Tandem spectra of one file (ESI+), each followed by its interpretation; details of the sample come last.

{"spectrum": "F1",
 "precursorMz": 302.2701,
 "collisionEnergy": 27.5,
 "peaks": [[57.071, 203, "C4H9+"], [88.076, 591, "C4H10NO+"], [102.092, 346, "C5H12NO+"], [106.087, 851, "C4H12NO2+ (loss of C13H24O)"], [240.269, 510, "C16H34N+ (loss of CH2O3)"], [258.280, 200, "C16H36NO+ (loss of CO2)"], [284.295, 1000], [302.269, 537, "C17H36NO3+ precursor"]]}
ID: Ion C17H36NO3+, likely [M+H]+ of C17H35NO3; structure open. Confidence 0.72. The spectrum may be mixed. Elutes at 109 s.

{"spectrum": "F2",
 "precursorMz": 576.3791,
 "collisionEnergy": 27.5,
 "peaks": [[57.071, 256, "C4H9+"], [71.086, 249, "C5H11+"], [85.102, 224, "C6H13+"], [89.060, 1000, "C4H9O2+"], [96.964, 182], [97.102, 122, "C7H13+"], [102.088, 65], [102.092, 81], [107.071, 61, "C4H11O3+"], [117.092, 64, "C6H13O2+"], [133.086, 883, "C6H13O3+"], [149.118, 209, "C7H17O3+"], [177.113, 240, "C8H17O4+"], [233.189, 67], [271.300, 64], [283.175, 89, "C12H27O7+"], [285.280, 65, "C18H37O2+"], [371.164, 71]]}
ID: Tentatively CCCCCCCCCCCCCCOCCOCCOCCOCCOCCOCCOS(=O)(=O)O or a related isomer (C26H54O10S, [M+NH4]+). Class: Organic sulfuric acids and derivatives. Confidence 0.55. Elutes at 174 s.
Structure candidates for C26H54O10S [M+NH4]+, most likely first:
  55% CCCCCCCCCCCCCCOCCOCCOCCOCCOCCOCCOS(=O)(=O)O
  45% not listed

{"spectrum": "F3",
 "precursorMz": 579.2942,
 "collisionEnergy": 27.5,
 "peaks": [[57.071, 186, "C4H9+"], [71.086, 113, "C5H11+"], [85.976, 60], [89.060, 325], [95.086, 81, "C7H11+"], [96.962, 179], [96.965, 282], [98.909, 63], [100.085, 68], [102.068, 78], [133.086, 175], [159.917, 60], [164.921, 115], [177.113, 89], [301.142, 1000, "C16H22NaO4+"], [306.852, 69], [455.042, 73], [467.723, 66]]}
ID: Best ion formula, uncertain: C32H44NaO8+. Confidence 0.55. Elutes at 116 s.

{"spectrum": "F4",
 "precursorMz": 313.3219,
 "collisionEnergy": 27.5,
 "peaks": [[57.071, 135, "C4H9+"], [59.050, 39], [69.071, 48, "C5H9+"], [71.086, 80, "C5H11+"], [81.071, 68, "C6H9+"], [83.086, 58, "C6H11+"], [85.102, 51, "C6H13+"], [91.055, 849, "C7H7+"], [95.086, 94, "C7H11+"], [97.102, 35], [109.102, 65, "C8H13+"], [121.101, 33], [123.081, 33], [149.024, 266], [191.070, 47], [209.081, 65], [268.264, 1000, "C17H34NO+ (loss of C2H7N)"], [313.322, 468, "C19H41N2O+ precursor"]]}
ID: Likely N-[3-(dimethylamino)propyl]tetradecanamide, CCCCCCCCCCCCCC(=O)NCCCN(C)C or a close isomer (C19H40N2O, [M+H]+). Confidence 0.71. The spectrum may be mixed. Elutes at 108 s.
Structure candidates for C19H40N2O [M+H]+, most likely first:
  71% N-[3-(dimethylamino)propyl]tetradecanamide, CCCCCCCCCCCCCC(=O)NCCCN(C)C
  29% not listed

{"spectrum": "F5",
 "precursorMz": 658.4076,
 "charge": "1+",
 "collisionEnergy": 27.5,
 "peaks": [[57.071, 96, "C4H9+"], [85.102, 123, "C6H13+"], [87.045, 82, "C4H7O2+"], [89.060, 458], [96.962, 71], [96.966, 72], [107.071, 50, "C4H11O3+"], [133.086, 362], [141.066, 113, "C6H9N2O2+"], [149.117, 61, "C7H17O3+"], [159.077, 525, "C6H11N2O3+"], [177.113, 73], [216.833, 49], [307.129, 1000, "C15H19N2O5+"], [363.192, 82, "C19H27N2O5+"], [455.183, 81], [473.193, 78, "C24H29N2O8+ (loss of C12H27N)"], [618.857, 54]]}
ID: Tentatively CCc1cc(CCC(=O)OCCNC(=O)C(=O)NCCOC(=O)CCc2cc(CC)c(O)c(C(C)(C)C)c2)cc(C(C)(C)C)c1O or a related isomer (C36H52N2O8, [M+NH4]+). Class: Carboxylic acids and derivatives. Confidence 0.50. Elutes at 135 s.

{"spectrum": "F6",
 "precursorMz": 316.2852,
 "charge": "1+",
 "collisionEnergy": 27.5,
 "peaks": [[70.066, 91, "C4H8N+"], [88.076, 560, "C4H10NO+"], [96.963, 79], [102.092, 173, "C5H12NO+"], [106.087, 1000, "C4H12NO2+"], [123.117, 55, "C9H15+ (loss of C9H23NO3)"], [180.895, 40], [216.124, 47], [255.232, 194, "C16H31O2+ (loss of C2H7NO)"], [274.108, 33], [298.275, 36], [316.285, 61, "C18H38NO3+ precursor"]]}
ID: Likely N,N-bis(2-hydroxyethyl)tetradecanamide, CCCCCCCCCCCCCC(=O)N(CCO)CCO or a close isomer (C18H37NO3, [M+H]+). Class: Fatty Acyls. Confidence 0.72. Elutes at 161 s.
Structure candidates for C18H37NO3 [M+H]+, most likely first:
  72% N,N-bis(2-hydroxyethyl)tetradecanamide, CCCCCCCCCCCCCC(=O)N(CCO)CCO
  28% not listed

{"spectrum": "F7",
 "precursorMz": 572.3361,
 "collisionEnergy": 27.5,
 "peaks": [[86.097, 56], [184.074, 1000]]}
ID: Ranked ion formulas (unconfirmed): C29H51NO8P+, score 0.60. Top candidate: [M+H]+ of C29H50NO8P. Assuming C29H51NO8P+: main product ions: 184.074 C5H15NO4P+, 86.097 C5H12N+. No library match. Elutes at 142 s.

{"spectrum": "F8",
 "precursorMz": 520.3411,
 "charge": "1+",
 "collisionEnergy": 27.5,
 "peaks": [[86.097, 45, "C5H12N+"], [184.074, 1000, "C5H15NO4P+"]]}
ID: Probably LPC 18:2, C26H50NO7P, as [M+H]+. Confidence 0.84. Elutes at 136 s.

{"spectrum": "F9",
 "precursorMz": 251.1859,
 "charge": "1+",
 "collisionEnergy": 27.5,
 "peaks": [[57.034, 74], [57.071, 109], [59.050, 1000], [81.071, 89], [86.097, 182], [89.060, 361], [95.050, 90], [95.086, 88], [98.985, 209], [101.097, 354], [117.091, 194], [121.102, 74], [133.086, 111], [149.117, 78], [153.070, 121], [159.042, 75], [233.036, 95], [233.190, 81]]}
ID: By mass alone: 149.117 C7H17O3+, 133.086 C6H13O3+, 117.091 C6H13O2+, 101.097 C6H13O+, 89.060 C4H9O2+, 86.097 C5H12N+. Often a marker: 89.060 (polyethylene glycol unit), 86.097 (leucine or isoleucine immonium); isomers are possible. Formula: undetermined. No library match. The spectrum may be mixed. Elutes at 140 s.

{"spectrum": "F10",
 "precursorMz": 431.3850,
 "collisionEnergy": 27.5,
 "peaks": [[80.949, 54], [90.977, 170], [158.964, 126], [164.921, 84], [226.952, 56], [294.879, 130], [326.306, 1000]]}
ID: Ranked ion formulas (unconfirmed): C24H51N2O4+, score 0.15. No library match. Elutes at 154 s.

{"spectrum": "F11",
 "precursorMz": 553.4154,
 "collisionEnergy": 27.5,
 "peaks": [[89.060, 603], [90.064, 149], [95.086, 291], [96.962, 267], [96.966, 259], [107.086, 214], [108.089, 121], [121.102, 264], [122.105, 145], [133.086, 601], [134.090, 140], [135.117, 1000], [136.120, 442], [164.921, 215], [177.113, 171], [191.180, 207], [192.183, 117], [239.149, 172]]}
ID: By mass alone: 135.117 C10H15+, 133.086 C6H13O3+, 121.102 C9H13+, 107.086 C8H11+, 95.086 C7H11+, 89.060 C4H9O2+. Often a marker: 133.086 (polyethylene glycol unit), 89.060 (polyethylene glycol unit); isomers are possible. Formula: undetermined. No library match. Elutes at 138 s.

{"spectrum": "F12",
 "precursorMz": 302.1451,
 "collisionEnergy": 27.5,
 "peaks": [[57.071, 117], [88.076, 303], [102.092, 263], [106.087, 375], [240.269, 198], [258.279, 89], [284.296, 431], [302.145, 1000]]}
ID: Best ion formula, uncertain: C16H22NaO4+. What was isolated is the M+1 isotope of that ion. The spectrum may be mixed. Elutes at 111 s.

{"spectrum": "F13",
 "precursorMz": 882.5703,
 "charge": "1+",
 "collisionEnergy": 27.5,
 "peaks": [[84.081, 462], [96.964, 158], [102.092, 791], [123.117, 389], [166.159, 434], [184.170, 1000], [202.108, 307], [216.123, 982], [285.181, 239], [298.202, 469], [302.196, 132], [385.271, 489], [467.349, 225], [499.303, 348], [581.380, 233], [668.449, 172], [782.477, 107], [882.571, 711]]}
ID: By mass alone: 166.159 C11H20N+, 123.117 C9H15+, 102.092 C5H12NO+, 84.081 C5H10N+. Often a marker: 84.081 (lysine or pipecolate immonium); isomers are possible. Formula: undetermined. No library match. Elutes at 90 s.

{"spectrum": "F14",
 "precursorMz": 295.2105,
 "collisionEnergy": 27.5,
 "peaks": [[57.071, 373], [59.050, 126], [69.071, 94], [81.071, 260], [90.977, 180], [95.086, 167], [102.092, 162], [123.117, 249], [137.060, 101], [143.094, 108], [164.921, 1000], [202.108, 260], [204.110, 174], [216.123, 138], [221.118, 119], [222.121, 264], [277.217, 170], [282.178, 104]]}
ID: Ion formula C17H28NO3+; adduct and structure open. What was isolated is the M+1 isotope of that ion. The spectrum may be mixed. Elutes at 97 s.

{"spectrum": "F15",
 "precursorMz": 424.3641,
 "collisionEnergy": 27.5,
 "peaks": [[57.071, 272, "C4H9+"], [65.906, 372], [71.086, 257, "C5H11+"], [80.949, 58], [85.102, 214, "C6H13+"], [89.060, 1000], [90.977, 488], [96.965, 164], [107.071, 76, "C4H11O3+"], [121.123, 61], [133.086, 658], [149.118, 89, "C7H17O3+"], [151.097, 102, "C6H15O4+"], [164.921, 111], [177.113, 103], [220.935, 384], [239.150, 177, "C10H23O6+ (loss of C12H27N)"], [288.923, 131]]}
ID: Likely Laureth-5, CCCCCCCCCCCCOCCOCCOCCOCCOCCO or a close isomer (C22H46O6, [M+NH4]+). Class: Organooxygen compounds. Confidence 0.88. Elutes at 117 s.
Structure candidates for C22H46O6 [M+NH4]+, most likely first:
  30% Laureth-5, CCCCCCCCCCCCOCCOCCOCCOCCOCCO
  11% CCCCCCCCCCC(C)OCCOCCOCCOCCOCCO
  59% not listed

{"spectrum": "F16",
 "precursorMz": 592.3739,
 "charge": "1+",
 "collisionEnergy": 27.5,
 "peaks": [[57.071, 191, "C4H9+"], [69.071, 83, "C5H9+"], [71.086, 211, "C5H11+"], [73.066, 86, "C4H9O+"], [85.102, 245, "C6H13+"], [87.045, 81, "C4H7O2+"], [89.060, 1000, "C4H9O2+"], [96.963, 296], [117.092, 84, "C6H13O2+"], [133.086, 903, "C6H13O3+"], [149.118, 179, "C7H17O3+"], [164.921, 124], [177.113, 281, "C8H17O4+"], [257.248, 184, "C16H33O2+"], [301.275, 83, "C18H37O3+"], [327.202, 92, "C14H31O8+"], [371.163, 101], [495.390, 106, "C26H55O8+ (loss of H3NO3S)"]]}
ID: Tentatively CCCCCCCCCCCCOCCOCCOCCOCCOCCOCCOCCOS(=O)(=O)O or a related isomer (C26H54O11S, [M+NH4]+). Confidence 0.62. Elutes at 114 s.
Structure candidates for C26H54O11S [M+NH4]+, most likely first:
  62% CCCCCCCCCCCCOCCOCCOCCOCCOCCOCCOCCOS(=O)(=O)O
  38% not listed

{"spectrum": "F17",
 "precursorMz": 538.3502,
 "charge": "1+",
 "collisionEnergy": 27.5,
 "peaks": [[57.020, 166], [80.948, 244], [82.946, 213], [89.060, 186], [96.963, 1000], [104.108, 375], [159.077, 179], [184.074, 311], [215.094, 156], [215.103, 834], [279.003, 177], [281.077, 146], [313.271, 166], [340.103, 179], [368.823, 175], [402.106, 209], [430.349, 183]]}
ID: By mass alone: 159.077 C6H11N2O3+, 104.108 C5H14NO+, 89.060 C4H9O2+. Often a marker: 104.108 (choline), 89.060 (polyethylene glycol unit); isomers are possible. Formula: undetermined. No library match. Elutes at 86 s.

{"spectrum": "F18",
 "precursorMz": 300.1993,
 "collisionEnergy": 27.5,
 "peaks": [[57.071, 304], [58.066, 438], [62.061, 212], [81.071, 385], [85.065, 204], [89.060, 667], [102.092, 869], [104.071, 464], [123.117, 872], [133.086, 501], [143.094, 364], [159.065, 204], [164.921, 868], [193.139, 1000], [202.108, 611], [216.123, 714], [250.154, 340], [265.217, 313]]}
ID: By mass alone: 123.117 C9H15+, 104.071 C4H10NO2+, 102.092 C5H12NO+, 89.060 C4H9O2+, 85.065 C5H9O+, 81.071 C6H9+. Often a marker: 89.060 (polyethylene glycol unit); isomers are possible. Formula: undetermined. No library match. The spectrum may be mixed. Elutes at 90 s.

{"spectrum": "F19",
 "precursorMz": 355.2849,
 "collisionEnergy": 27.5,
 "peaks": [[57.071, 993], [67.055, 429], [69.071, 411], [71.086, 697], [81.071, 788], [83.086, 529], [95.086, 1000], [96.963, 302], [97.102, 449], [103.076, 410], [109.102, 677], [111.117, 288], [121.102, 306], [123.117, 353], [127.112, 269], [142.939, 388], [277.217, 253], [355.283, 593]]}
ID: By mass alone: 127.112 C8H15O+, 123.117 C9H15+, 121.102 C9H13+, 111.117 C8H15+, 109.102 C8H13+, 103.076 C5H11O2+, 97.102 C7H13+, 95.086 C7H11+, 83.086 C6H11+, 81.071 C6H9+, 71.086 C5H11+, 69.071 C5H9+. Formula: undetermined. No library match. Elutes at 95 s.

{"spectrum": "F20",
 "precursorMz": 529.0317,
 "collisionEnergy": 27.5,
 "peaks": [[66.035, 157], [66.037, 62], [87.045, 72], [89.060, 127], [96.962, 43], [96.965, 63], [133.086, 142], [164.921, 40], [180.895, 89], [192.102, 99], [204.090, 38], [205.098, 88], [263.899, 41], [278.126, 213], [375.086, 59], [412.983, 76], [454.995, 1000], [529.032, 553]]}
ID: By mass alone: 133.086 C6H13O3+, 89.060 C4H9O2+, 87.045 C4H7O2+. Formula: undetermined. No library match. Elutes at 111 s.

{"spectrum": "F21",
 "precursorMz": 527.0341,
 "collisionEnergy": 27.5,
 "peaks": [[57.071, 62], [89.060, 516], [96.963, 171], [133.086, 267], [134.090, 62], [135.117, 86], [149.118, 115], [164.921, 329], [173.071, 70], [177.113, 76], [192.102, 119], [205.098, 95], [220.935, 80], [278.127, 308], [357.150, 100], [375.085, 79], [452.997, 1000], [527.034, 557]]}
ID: By mass alone: 149.118 C7H17O3+, 135.117 C10H15+, 133.086 C6H13O3+, 89.060 C4H9O2+. Often a marker: 133.086 (polyethylene glycol unit), 89.060 (polyethylene glycol unit); isomers are possible. Formula: undetermined. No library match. Elutes at 111 s.

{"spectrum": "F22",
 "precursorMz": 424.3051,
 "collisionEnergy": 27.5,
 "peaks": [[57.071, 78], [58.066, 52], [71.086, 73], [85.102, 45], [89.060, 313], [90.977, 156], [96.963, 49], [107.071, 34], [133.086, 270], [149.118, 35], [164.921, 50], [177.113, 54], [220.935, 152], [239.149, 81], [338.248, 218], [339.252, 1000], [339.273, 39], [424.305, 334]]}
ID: By mass alone: 133.086 C6H13O3+, 89.060 C4H9O2+, 71.086 C5H11+. Often a marker: 133.086 (polyethylene glycol unit), 89.060 (polyethylene glycol unit); isomers are possible. Formula: undetermined. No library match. Elutes at 156 s.

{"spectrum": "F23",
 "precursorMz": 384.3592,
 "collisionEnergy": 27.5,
 "peaks": [[86.061, 264, "C4H8NO+"], [96.964, 33], [102.092, 151, "C5H12NO+"], [123.117, 48, "C9H15+"], [164.921, 32], [268.124, 59], [282.140, 36], [282.280, 1000, "C18H36NO+ (loss of C4H10N2O)"], [299.306, 33], [327.141, 41], [328.145, 127], [334.728, 33], [366.350, 57, "C22H44N3O+ (loss of H2O)"], [367.333, 69, "C22H43N2O2+ (loss of NH3)"], [384.359, 280, "C22H46N3O2+ precursor"]]}
ID: Ion C22H46N3O2+, likely [M+H]+ of C22H45N3O2; structure open. Confidence 0.89. The spectrum may be mixed. Elutes at 163 s.
Structure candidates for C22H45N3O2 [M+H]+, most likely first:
  23% CCCCCCCCCCCCCCCC(=O)NCCNCCNC(C)=O (in silico)
  77% not listed

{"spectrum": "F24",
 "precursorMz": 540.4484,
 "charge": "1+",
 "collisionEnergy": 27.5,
 "peaks": [[57.071, 285, "C4H9+"], [69.071, 46, "C5H9+"], [71.086, 321, "C5H11+"], [73.066, 68, "C4H9O+"], [83.086, 41, "C6H11+"], [85.102, 195, "C6H13+"], [87.045, 90, "C4H7O2+"], [87.081, 46, "C5H11O+"], [89.060, 1000], [96.965, 76], [97.102, 47, "C7H13+"], [99.117, 39], [107.071, 65, "C4H11O3+"], [113.133, 43, "C8H17+"], [117.091, 35], [133.086, 661], [149.118, 224, "C7H17O3+"], [177.112, 170]]}
ID: Tentatively CCCCCCCCCCCCCCOCCOCCOCCOCCOCCOCCOCCO or a related isomer (C28H58O8, [M+NH4]+). Class: Organooxygen compounds. Confidence 0.52. Elutes at 174 s.
Structure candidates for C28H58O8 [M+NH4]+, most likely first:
  32% CCCCCCCCCCCCCCOCCOCCOCCOCCOCCOCCOCCO
  68% not listed

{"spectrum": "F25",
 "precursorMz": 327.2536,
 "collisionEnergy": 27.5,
 "peaks": [[57.071, 481, "C4H9+"], [67.055, 109, "C5H7+"], [69.071, 187, "C5H9+"], [81.070, 136, "C6H9+"], [83.086, 186, "C6H11+"], [89.060, 279], [95.086, 282, "C7H11+"], [97.102, 138, "C7H13+"], [98.985, 1000], [109.102, 190, "C8H13+"], [123.117, 122, "C9H15+"], [127.112, 163, "C8H15O+"], [153.070, 117], [159.042, 235], [174.993, 136], [233.037, 133], [251.048, 124], [327.251, 287, "C19H35O4+ precursor"]]}
ID: Best ion formula, uncertain: C19H35O4+. Confidence 0.88. The spectrum may be mixed. Elutes at 135 s.

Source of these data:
Organism or sample type: Homo sapiens
MS platform: Thermo Q Exactive Orbitrap
Material: adipose tissue
Extract: acetonitrile phase (polar lipids)
Clinical group: healthy
Run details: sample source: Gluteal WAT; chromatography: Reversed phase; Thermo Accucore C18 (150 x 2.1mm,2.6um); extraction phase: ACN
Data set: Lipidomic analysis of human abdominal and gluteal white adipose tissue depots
